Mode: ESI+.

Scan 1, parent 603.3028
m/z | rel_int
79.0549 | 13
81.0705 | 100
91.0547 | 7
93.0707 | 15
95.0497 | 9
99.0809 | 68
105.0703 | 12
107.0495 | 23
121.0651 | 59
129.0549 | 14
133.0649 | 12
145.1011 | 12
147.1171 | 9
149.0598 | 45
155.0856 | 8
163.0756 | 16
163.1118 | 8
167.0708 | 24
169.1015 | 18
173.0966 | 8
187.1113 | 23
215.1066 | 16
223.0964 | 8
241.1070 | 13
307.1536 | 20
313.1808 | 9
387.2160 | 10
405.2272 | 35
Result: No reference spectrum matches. Formula: undetermined. Small ions: 169.1015 C13H13+, 155.0856 C12H11+, 147.1171 C11H15+, 145.1011 C11H13+, 129.0549 C6H9O3+, 121.0651 C8H9O+, 107.0495 C7H7O+, 105.0703 C8H9+, 99.0809 C6H11O+, 95.0497 C6H7O+, 93.0707 C7H9+, 91.0547 C7H7+, 81.0705 C6H9+, 79.0549 C6H7+. Retention 3.4 min.

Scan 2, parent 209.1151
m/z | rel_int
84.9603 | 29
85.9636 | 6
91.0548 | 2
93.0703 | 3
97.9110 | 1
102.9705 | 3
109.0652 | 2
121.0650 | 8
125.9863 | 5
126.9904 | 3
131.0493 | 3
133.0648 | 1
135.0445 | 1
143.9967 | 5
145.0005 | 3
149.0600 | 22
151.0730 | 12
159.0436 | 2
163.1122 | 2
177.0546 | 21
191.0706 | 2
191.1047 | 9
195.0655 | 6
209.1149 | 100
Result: Tentative composition C10H18NaO3+. The call may need more than this one scan. Retention 3.4 min.

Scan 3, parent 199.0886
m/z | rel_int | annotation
75.0006 | 4 | C3H4Cl+
79.0549 | 31 | C6H7+
81.0708 | 10 | C6H9+
83.0501 | 5 | C5H7O+
83.0864 | 8 | C6H11+
91.0547 | 19 | C7H7+
93.0704 | 64 | C7H9+
95.0497 | 100 | C6H7O+
95.0864 | 8 | C7H11+
97.0082 | 3 | 
97.0653 | 12 | C6H9O+
103.0314 | 16 | C5H8Cl+ (C6H8O lost)
105.0703 | 28 | C8H9+ (C3H7ClO lost)
106.9924 | 19 | 
107.0493 | 5 | C7H7O+ (C4H9Cl lost)
107.0859 | 24 | C8H11+ (C3H5ClO lost)
117.0708 | 8 | C9H9+ (C2H7ClO lost)
119.0858 | 14 | C9H11+ (C2H5ClO lost)
121.1015 | 27 | C9H13+ (C2H3ClO lost)
125.0027 | 16 | 
135.1176 | 10 | C10H15+ (CHClO lost)
141.1395 | 3 | 
145.1017 | 17 | C11H13+ (H3ClO lost)
158.0031 | 16 | 
163.1124 | 5 | C11H15O+ (HCl lost)
176.0141 | 5 | 
181.1232 | 9 | 
199.0885 | 18 | C11H16ClO+ precursor
Result: Tentative composition C11H16ClO+. (p = 0.53). Retention 3.5 min.

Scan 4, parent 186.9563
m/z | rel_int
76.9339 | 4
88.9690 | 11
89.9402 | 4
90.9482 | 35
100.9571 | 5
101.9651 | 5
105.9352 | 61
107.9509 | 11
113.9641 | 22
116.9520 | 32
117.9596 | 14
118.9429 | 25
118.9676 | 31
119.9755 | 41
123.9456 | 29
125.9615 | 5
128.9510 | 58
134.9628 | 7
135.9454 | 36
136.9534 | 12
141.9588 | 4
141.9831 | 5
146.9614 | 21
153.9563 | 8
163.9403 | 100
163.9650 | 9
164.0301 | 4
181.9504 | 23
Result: Likely inorganic or metal-containing ion. (p = 0.80). Retention 3.5 min.

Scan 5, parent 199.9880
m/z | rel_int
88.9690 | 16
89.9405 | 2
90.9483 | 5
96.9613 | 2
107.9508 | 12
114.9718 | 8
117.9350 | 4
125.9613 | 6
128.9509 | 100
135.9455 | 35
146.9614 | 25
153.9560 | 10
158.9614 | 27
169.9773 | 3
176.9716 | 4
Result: Likely inorganic or metal-containing ion. (p = 0.80). Retention 3.5 min.

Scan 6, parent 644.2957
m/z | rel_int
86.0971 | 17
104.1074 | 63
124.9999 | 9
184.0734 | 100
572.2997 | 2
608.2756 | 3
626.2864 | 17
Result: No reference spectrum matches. Tentative formulas, best first: C34H41F3N3O6+, score 0.51; C32H48NNaO9P+, score 0.48. The first would be C34H40F3N3O6 as [M+H]+. Under C34H41F3N3O6+: fragments: 626.2864 C34H39F3N3O5+, 184.0734 C4H11FN3O4+, 104.1074 C5H14NO+, 86.0971 C5H12N+. Precursor loses H2O to 626.2864. Retention 3.5 min.

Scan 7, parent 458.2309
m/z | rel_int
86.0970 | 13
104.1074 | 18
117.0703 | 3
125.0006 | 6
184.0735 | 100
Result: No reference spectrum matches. Formula: undetermined. Small ions: 104.1074 C5H14NO+, 86.0970 C5H12N+. Retention 3.6 min.

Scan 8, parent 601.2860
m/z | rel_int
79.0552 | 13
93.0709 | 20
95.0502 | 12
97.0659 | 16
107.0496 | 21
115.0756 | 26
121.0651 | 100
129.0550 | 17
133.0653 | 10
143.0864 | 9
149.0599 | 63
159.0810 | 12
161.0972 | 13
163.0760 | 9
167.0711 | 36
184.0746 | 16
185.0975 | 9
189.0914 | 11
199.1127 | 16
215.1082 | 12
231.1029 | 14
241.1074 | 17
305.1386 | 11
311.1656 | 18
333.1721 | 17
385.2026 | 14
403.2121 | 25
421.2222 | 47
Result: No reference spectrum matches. Formula: undetermined. Precursor loses C6H12O6 to 421.2222. Small ions: 167.0711 C9H11O3+, 143.0864 C11H11+, 129.0550 C6H9O3+, 121.0651 C8H9O+, 115.0756 C6H11O2+, 107.0496 C7H7O+. Retention 3.6 min.

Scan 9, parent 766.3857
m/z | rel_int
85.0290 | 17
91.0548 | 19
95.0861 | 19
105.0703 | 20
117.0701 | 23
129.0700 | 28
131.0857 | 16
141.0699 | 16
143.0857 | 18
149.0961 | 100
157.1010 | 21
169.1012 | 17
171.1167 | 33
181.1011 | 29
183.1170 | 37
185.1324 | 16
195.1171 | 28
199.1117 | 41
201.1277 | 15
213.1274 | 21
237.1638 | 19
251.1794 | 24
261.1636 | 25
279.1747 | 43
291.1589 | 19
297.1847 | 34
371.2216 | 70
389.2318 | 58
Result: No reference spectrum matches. Formula: undetermined. Small ions: 169.1012 C13H13+, 143.0857 C11H11+, 141.0699 C11H9+, 131.0857 C10H11+, 129.0700 C10H9+, 117.0701 C9H9+, 105.0703 C8H9+, 95.0861 C7H11+, 91.0548 C7H7+, 85.0290 C4H5O2+. Retention 3.7 min.

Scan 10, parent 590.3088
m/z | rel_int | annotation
86.0970 | 17 | C5H12N+
104.1074 | 64 | C5H14NO+
125.0000 | 7 | C2H6O4P+
184.0733 | 100 | C5H15NO4P+
408.1783 | 2 | 
536.2771 | 6 | C28H43NO7P+ (3 H2O lost)
554.2879 | 13 | C28H45NO8P+ (2 H2O lost)
572.2977 | 3 | 
Result: Tentative composition C28H49NO10P+. (p = 0.51). Retention 3.7 min.
Ranked candidates: 2-(prostaglandin G2)-glycero-3-phosphocholine, CCCCCC(C=CC1C2CC(OO2)C1CC=CCCCC(=O)OC(CO)COP(=O)([O-])OCC[N+](C)(C)C)OO as [M+H-H2O]+ 7% | CCC=CCC(O)C=CC1C2CC(OO2)C1CC=CCCCC(=O)OC(CO)COP(=O)([O-])OCC[N+](C)(C)C as [M+H]+ (in silico) 4% | other 89%

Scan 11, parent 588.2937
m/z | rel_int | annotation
86.0970 | 20 | C5H12N+
104.1074 | 99 | C5H14NO+
125.0000 | 8 | C2H6O4P+
184.0734 | 100 | C5H15NO4P+
552.2727 | 6 | C28H43NO8P+ (2 H2O lost)
570.2830 | 20 | C28H45NO9P+ (H2O lost)
Result: Tentative composition C28H47NO10P+. (p = 0.50). Retention 3.7 min.

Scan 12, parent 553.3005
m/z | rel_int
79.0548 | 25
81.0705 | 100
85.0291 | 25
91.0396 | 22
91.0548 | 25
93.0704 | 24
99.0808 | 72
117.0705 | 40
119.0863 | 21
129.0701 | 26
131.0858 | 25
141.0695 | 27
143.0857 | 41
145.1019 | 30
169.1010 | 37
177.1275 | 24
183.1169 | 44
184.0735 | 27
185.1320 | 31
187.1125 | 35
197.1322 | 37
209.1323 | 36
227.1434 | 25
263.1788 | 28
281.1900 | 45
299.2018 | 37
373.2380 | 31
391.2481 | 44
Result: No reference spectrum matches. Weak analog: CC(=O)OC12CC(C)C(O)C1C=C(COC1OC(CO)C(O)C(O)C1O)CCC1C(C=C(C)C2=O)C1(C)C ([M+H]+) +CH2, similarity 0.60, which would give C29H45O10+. Formula: undetermined. Precursor loses C6H10O5 to 391.2481, C6H12O6 to 373.2380. Small ions: 145.1019 C11H13+, 143.0857 C11H11+, 131.0858 C10H11+, 129.0701 C10H9+, 119.0863 C9H11+, 117.0705 C9H9+, 99.0808 C6H11O+, 93.0704 C7H9+, 91.0548 C7H7+, 91.0396 C3H7O3+, 85.0291 C4H5O2+, 81.0705 C6H9+, 79.0548 C6H7+. Retention 3.7 min.

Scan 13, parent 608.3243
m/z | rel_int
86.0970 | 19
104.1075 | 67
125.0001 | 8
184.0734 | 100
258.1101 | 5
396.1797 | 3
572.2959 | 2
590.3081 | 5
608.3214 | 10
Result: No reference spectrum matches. Tentative formulas, best first: C30H51NNaO8S+, score 0.09. Small ions: 104.1075 C5H14NO+, 86.0970 C5H12N+. Retention 3.7 min.

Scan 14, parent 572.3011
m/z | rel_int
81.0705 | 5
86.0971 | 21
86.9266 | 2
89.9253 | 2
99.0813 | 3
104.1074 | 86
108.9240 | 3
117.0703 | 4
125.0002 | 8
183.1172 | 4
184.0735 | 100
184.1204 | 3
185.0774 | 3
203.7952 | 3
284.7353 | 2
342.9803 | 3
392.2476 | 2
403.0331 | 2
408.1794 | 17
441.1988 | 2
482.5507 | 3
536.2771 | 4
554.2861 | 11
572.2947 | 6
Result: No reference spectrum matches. Formula: undetermined. Small ions: 104.1074 C5H14NO+, 86.0971 C5H12N+, 81.0705 C6H9+. Retention 3.7 min.

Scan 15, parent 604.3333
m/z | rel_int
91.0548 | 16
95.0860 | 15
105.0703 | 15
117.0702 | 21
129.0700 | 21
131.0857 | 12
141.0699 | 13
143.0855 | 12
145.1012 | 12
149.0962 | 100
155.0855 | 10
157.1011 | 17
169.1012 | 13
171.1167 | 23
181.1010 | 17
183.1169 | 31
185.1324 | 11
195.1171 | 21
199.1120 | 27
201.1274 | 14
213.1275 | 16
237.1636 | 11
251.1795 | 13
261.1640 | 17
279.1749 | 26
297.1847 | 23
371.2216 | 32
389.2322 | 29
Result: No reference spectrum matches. Formula: undetermined. Small ions: 169.1012 C13H13+, 157.1011 C12H13+, 155.0855 C12H11+, 145.1012 C11H13+, 143.0855 C11H11+, 141.0699 C11H9+, 131.0857 C10H11+, 129.0700 C10H9+, 117.0702 C9H9+, 105.0703 C8H9+, 95.0860 C7H11+, 91.0548 C7H7+. Retention 3.8 min.

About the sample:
Source: Stachytarpheta cayennensis
Mass spectrometer: Q Exactive
Sample metadata: extract: methanol-water (4:1); material: plant; latitude and longitude as deposited: 21.64 N, 158.07 W; method: C18 reverse phase, positive mode, Q Exactive
Dataset: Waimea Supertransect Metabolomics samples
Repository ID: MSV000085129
